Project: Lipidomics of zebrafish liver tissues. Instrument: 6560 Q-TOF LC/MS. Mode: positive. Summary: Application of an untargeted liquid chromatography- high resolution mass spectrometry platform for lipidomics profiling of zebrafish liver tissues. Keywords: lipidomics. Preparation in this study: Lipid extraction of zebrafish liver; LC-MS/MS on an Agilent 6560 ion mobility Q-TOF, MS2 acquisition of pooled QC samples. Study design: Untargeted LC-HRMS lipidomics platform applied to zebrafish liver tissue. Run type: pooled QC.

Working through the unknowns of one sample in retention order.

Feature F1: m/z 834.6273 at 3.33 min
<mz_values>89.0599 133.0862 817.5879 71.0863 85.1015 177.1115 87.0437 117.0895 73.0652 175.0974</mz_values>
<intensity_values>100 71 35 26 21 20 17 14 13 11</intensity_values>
Tentatively CCCCCCCCCCCCCOCCOCCOCCOCCOCCOCCOCCOCCOCCOCCOCCOCCOCCOCCO or a related isomer (C41H84O15, [M+NH4]+). Likely class: Organooxygen compounds. Confidence 0.51.
Fragment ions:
71.0863 C5H11+
73.0652 C4H9O+
85.1015 C6H13+
87.0437 C4H7O2+
89.0599 C4H9O2+
133.0862 C6H13O3+
175.0974 C8H15O4+
177.1115 C8H17O4+
817.5879 C41H85O15+ loss of NH3
Candidates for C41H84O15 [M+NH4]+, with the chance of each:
0.37 CCCCCCCCCCCCCOCCOCCOCCOCCOCCOCCOCCOCCOCCOCCOCCOCCOCCOCCO
0.05 CC(C)CCCCCCCCCCOCCOCCOCCOCCOCCOCCOCCOCCOCCOCCOCCOCCOCCOCCO
0.58 something else

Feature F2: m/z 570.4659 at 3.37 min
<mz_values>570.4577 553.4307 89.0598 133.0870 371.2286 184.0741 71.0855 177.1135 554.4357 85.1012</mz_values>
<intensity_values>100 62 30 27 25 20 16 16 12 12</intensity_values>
Low-mass fragments fit 89.0598 C4H9O2+, 85.1012 C6H13+, 71.0855 C5H11+. No confident formula. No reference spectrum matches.

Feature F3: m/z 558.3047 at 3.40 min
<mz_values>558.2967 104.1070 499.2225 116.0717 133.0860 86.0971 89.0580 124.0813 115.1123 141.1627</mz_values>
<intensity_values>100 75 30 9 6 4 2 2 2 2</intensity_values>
A weak lead: LPC 18:2, C26H50NO7P, [M+K]+. Confidence 0.56.
Fragment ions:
86.0971 C5H12N+
104.1070 C5H14NO+
499.2225 C23H41KO7P+ loss of C3H9N
558.2967 precursor

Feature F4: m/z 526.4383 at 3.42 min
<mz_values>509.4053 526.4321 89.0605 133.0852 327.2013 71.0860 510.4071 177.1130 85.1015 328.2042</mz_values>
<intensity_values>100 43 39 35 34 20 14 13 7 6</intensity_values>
Likely formula C27H56O8 ([M+NH4]+, ion C27H60NO8+). Likely class: Organooxygen compounds. Confidence 0.89.
Fragment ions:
71.0860 C5H11+
85.1015 C6H13+
327.2013 C14H31O8+
509.4053 C27H57O8+ loss of NH3
526.4321 precursor
Candidates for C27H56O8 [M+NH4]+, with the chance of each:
0.23 CCCCCCCCCCCCCOCCOCCOCCOCCOCCOCCOCCO
0.16 CC(C)CCCCCCCCCCOCCOCCOCCOCCOCCOCCOCCO
0.61 something else

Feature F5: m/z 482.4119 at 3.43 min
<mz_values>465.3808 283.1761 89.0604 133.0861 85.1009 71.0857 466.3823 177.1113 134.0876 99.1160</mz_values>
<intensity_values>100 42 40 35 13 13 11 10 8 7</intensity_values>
Likely formula C25H52O7 ([M+NH4]+, ion C25H56NO7+). Likely class: Organooxygen compounds. Confidence 0.88.
Fragment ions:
71.0857 C5H11+
85.1009 C6H13+
99.1160 C7H15+
283.1761 C12H27O7+
465.3808 C25H53O7+ loss of NH3
Candidates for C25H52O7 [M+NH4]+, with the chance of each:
0.33 CCCCCCCCCCCCCOCCOCCOCCOCCOCCOCCO
0.15 CC(C)CCCCCCCCCCOCCOCCOCCOCCOCCOCCO
0.52 something else

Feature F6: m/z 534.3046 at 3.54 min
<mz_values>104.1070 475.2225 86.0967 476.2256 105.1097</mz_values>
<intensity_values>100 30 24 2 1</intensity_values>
Low-mass fragments fit 104.1070 C5H14NO+, 86.0967 C5H12N+. No confident formula. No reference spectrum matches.

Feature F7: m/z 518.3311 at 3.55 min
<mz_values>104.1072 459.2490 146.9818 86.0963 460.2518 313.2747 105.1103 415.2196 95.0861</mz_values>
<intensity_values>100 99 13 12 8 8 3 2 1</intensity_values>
Low-mass fragments fit 104.1072 C5H14NO+, 86.0963 C5H12N+. No confident formula. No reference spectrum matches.

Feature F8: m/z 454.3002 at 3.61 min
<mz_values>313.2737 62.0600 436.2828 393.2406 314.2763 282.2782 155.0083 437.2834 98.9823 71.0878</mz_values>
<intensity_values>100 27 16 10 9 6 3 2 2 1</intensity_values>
A weak lead: LPE 16:0, C21H44NO7P, [M+H]+. Confidence 0.61.
Fragment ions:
62.0600 C2H8NO+
282.2782 C18H36NO+
313.2737 C19H37O3+
393.2406 C19H38O6P+ loss of C2H7NO
436.2828 C21H43NO6P+ loss of H2O

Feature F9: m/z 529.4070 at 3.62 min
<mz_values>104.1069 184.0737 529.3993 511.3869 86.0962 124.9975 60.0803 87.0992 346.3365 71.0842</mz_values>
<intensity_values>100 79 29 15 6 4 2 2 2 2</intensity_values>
Low-mass fragments fit 104.1069 C5H14NO+, 86.0962 C5H12N+. No confident formula. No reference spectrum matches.

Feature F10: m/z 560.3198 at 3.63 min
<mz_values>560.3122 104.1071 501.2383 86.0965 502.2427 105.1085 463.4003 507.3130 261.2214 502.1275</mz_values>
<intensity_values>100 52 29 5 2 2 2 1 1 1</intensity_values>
Likely the lipid LPC 18:1 (C26H52NO7P, [M+K]+). This scan alone may not settle the call. Confidence 0.74.
Fragment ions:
86.0965 C5H12N+
104.1071 C5H14NO+
501.2383 C23H43KO7P+ loss of C3H9N
560.3122 precursor

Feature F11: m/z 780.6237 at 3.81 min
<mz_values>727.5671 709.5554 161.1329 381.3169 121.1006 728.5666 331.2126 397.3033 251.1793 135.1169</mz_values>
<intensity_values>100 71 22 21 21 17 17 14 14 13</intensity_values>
Low-mass fragments fit 161.1329 C12H17+, 135.1169 C10H15+, 121.1006 C9H13+. No confident formula. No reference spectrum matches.

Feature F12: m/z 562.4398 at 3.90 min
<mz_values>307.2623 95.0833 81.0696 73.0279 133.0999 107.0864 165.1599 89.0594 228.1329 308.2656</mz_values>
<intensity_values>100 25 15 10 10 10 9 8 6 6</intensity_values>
Low-mass fragments fit 107.0864 C8H11+, 89.0594 C4H9O2+, 81.0696 C6H9+, 73.0279 C3H5O2+. No confident formula. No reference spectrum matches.

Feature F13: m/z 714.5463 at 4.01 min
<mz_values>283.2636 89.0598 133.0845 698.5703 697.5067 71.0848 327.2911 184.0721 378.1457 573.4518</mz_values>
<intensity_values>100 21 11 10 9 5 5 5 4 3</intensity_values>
Tentatively CCCCCCCCCCCCCCCC(=O)OCCOCCOCCOCCOCCOCCOCCOCCOCCOCCO or a related isomer (C36H72O12, [M+NH4]+). Likely class: Fatty Acyls. Confidence 0.70.
Fragment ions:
71.0848 C5H11+
89.0598 C4H9O2+
283.2636 C18H35O2+
697.5067 C36H73O12+ loss of NH3
Candidates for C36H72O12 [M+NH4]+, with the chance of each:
0.70 CCCCCCCCCCCCCCCC(=O)OCCOCCOCCOCCOCCOCCOCCOCCOCCOCCO
0.30 something else

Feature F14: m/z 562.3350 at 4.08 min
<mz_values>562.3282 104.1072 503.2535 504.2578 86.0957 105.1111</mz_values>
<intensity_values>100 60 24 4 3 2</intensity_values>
A weak lead: LPC 18:0, C26H54NO7P, [M+K]+. Confidence 0.56.
Fragment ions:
86.0957 C5H12N+
104.1072 C5H14NO+
503.2535 C23H45KO7P+ loss of C3H9N
562.3282 precursor

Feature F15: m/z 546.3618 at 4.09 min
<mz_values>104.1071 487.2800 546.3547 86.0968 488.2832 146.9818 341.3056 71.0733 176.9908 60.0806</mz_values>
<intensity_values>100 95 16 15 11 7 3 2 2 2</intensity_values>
A weak lead: LPC 18:0, C26H54NO7P, [M+Na]+. Confidence 0.62.
Fragment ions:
86.0968 C5H12N+
104.1071 C5H14NO+
146.9818 C2H5NaO4P+
487.2800 C23H45NaO7P+ loss of C3H9N
546.3547 precursor

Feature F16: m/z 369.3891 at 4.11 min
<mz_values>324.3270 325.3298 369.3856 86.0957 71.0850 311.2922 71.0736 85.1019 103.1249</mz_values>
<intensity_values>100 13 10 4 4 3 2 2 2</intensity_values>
[M+H]+ of C23H48N2O; probably Stearamidopropyl dimethylamine, CCCCCCCCCCCCCCCCCC(=O)NCCCN(C)C or a near isomer. Likely class: Fatty Acyls. Confidence 0.78.
Fragment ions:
324.3270 C21H42NO+ loss of C2H7N
369.3856 precursor
Candidates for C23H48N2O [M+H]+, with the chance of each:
0.78 Stearamidopropyl dimethylamine, CCCCCCCCCCCCCCCCCC(=O)NCCCN(C)C
0.03 N-[3-(dimethylamino)propyl]-16-methylheptadecanamide, CC(C)CCCCCCCCCCCCCCC(=O)NCCCN(C)C
0.19 something else

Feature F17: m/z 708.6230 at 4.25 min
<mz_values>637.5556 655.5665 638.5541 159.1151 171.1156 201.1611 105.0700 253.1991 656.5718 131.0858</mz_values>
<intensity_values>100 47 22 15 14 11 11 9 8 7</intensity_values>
Tentative composition C43H82NO6+. Likely class: Steroids and steroid derivatives. This scan alone may not settle the call. Confidence 0.77.
Fragment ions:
105.0700 C8H9+
131.0858 C10H11+
171.1156 C13H15+
637.5556 C43H73O3+ loss of H9NO3
638.5541 C42H72NO3+ loss of CH10O3
655.5665 C43H75O4+ loss of 2 H2O + NH3

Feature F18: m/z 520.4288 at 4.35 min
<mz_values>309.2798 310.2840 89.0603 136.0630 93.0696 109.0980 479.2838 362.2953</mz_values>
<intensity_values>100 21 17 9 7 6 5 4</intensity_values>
Likely formula C28H54O7 ([M+NH4]+, ion C28H58NO7+). Some main peaks are unassigned, so the spectrum may be mixed.

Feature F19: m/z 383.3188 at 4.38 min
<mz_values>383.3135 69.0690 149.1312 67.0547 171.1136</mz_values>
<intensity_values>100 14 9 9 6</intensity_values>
Tentative composition C23H43O4+. Confidence 0.54.
Fragment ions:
67.0547 C5H7+
69.0690 C5H9+
383.3135 precursor
Candidates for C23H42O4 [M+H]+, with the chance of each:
0.12 10-O-(3-methylbut-2-enyl) 1-O-octyl decanedioate, CCCCCCCCOC(=O)CCCCCCCCC(=O)OCC=C(C)C
0.04 CCC=CC(CC)CC(CC)CC1(CC)CC(CC)C(CC(=O)OC)OO1
0.04 Lepidiumterpenyl ester, C=CCCCCCOC(=O)C(C)CCCC(C)CCCC(C)CCC(=O)O
0.80 something else

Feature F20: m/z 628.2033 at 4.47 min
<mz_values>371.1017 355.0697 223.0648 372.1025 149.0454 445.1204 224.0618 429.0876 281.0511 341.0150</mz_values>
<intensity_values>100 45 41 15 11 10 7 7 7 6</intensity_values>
Likely siloxane background ion. Confidence 0.95.

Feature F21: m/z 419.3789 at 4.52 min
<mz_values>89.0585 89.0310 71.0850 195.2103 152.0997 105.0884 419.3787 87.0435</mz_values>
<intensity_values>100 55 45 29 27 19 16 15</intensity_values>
Low-mass fragments fit 89.0585 C4H9O2+, 87.0435 C4H7O2+, 71.0850 C5H11+. No confident formula. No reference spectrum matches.

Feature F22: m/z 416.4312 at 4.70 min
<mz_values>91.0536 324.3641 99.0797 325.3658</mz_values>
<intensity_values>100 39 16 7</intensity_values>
Likely formula C29H54N ([M]+, ion C29H54N+). Likely class: Benzene and substituted derivatives. Confidence 0.79.
Fragment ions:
91.0536 C7H7+
324.3641 C22H46N+ loss of C7H8
Candidates, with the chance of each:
0.48 benzyl-icosyl-dimethylazanium, CCCCCCCCCCCCCCCCCCCC[N+](C)(C)Cc1ccccc1 as [M]+
0.05 N-benzyldocosan-1-amine, CCCCCCCCCCCCCCCCCCCCCCNCc1ccccc1 as [M+H]+
0.47 something else

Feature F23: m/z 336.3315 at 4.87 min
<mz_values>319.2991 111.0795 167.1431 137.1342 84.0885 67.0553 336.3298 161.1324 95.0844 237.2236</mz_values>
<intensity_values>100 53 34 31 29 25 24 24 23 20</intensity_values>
No confident formula. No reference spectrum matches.

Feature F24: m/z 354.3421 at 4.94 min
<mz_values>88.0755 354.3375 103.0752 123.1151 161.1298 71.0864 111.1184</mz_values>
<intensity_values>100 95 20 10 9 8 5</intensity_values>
Likely formula C22H43NO2 ([M+H]+, ion C22H44NO2+). Confidence 0.85.
Fragment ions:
71.0864 C5H11+
88.0755 C4H10NO+
103.0752 C5H11O2+
354.3375 precursor
Candidates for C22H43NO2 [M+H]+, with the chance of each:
0.26 1-morpholin-4-yloctadecan-1-one, CCCCCCCCCCCCCCCCCC(=O)N1CCOCC1
0.74 something else

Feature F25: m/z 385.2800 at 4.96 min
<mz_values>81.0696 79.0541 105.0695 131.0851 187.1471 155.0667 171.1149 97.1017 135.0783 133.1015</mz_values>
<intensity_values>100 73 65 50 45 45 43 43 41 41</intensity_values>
Low-mass fragments fit 133.1015 C10H13+, 131.0851 C10H11+, 105.0695 C8H9+, 97.1017 C7H13+, 81.0696 C6H9+, 79.0541 C6H7+. No confident formula. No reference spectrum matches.

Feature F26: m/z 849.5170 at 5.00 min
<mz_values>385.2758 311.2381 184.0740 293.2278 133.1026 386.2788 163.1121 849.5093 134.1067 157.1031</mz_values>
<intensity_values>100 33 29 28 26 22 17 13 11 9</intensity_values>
Low-mass fragments fit 163.1121 C11H15O+. No confident formula. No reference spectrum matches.

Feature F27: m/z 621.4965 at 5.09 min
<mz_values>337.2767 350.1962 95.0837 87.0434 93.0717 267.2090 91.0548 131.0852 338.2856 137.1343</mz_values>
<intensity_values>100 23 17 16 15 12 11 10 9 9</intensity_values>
Low-mass fragments fit 131.0852 C10H11+, 91.0548 C7H7+, 87.0434 C4H7O2+. No confident formula. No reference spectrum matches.

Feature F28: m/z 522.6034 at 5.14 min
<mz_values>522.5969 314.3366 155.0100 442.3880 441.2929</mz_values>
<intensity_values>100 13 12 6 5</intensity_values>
Tentative composition C36H76N+.

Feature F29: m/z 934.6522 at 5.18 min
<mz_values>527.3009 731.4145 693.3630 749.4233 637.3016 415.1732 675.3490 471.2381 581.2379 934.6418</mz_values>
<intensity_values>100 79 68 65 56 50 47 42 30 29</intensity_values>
No confident formula. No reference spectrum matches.

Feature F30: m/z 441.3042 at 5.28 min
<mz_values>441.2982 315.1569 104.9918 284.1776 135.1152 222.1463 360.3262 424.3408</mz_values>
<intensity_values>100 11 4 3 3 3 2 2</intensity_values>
Tentative composition C28H41O4+. Confidence 0.72.
Fragment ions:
284.1776 C19H24O2+•
315.1569 C19H23O4+
441.2982 precursor

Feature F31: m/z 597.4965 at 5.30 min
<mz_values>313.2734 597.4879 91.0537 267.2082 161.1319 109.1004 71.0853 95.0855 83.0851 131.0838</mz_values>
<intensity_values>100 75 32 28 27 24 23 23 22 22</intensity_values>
Low-mass fragments fit 161.1319 C12H17+, 109.1004 C8H13+, 95.0855 C7H11+, 91.0537 C7H7+, 83.0851 C6H11+, 71.0853 C5H11+. No confident formula. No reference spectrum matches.

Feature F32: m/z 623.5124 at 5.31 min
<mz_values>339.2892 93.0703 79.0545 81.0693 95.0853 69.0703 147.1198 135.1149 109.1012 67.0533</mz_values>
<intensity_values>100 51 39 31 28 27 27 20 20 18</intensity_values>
Low-mass fragments fit 109.1012 C8H13+, 95.0853 C7H11+, 93.0703 C7H9+, 81.0693 C6H9+, 79.0545 C6H7+, 69.0703 C5H9+. No confident formula. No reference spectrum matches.

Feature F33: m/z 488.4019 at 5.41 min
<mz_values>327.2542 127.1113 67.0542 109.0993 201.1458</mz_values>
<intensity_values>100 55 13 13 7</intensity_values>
Tentative composition C27H54NO6+.
Fragment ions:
67.0542 C5H7+
127.1113 C8H15O+
327.2542 C19H35O4+

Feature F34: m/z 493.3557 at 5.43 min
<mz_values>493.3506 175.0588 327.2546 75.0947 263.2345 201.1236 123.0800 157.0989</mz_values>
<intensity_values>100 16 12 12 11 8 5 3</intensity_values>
Tentative composition C27H50NaO6+.
Fragment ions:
123.0800 C8H11O+
175.0588 C7H11O5+
201.1236 C12H18NaO+
263.2345 C16H32NaO+
327.2546 C19H35O4+
493.3506 precursor
